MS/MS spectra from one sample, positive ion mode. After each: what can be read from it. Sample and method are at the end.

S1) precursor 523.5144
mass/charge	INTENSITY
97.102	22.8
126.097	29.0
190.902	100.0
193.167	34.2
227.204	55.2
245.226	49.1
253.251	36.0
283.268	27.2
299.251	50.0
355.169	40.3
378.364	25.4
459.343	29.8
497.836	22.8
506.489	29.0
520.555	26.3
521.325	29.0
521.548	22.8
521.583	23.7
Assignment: Losses from the precursor: NH3 to 506.489. Fragments with one fitting formula: 97.102 C7H13+. Formula: undetermined. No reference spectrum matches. Eluted at 577 s.

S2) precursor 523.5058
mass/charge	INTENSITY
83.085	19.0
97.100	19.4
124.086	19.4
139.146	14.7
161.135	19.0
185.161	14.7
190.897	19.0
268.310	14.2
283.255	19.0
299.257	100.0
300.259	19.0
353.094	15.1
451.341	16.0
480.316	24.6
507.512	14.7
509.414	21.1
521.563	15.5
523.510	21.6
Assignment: Fragments with one fitting formula: 124.086 C6H10N3+, 97.100 C7H13+, 83.085 C6H11+. Formula candidates: C34H67O3+ (34% of fragment height). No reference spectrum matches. Eluted at 578 s.

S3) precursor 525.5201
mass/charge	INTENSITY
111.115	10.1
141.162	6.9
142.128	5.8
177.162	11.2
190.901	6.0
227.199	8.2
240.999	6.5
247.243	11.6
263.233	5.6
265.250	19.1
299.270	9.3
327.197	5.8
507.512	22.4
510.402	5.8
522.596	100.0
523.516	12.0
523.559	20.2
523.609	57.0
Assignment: Ion formula probably C34H69O3+. A better scan would help confirm this. Much of the strong signal is not assigned to this ion. Eluted at 582 s.

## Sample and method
Organism or sample type: Homo sapiens
MS platform: maXis impact HD
Sample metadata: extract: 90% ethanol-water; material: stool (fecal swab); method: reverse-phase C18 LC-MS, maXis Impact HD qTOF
Study: American Gut Phase 1 - Metabolomics
Accession: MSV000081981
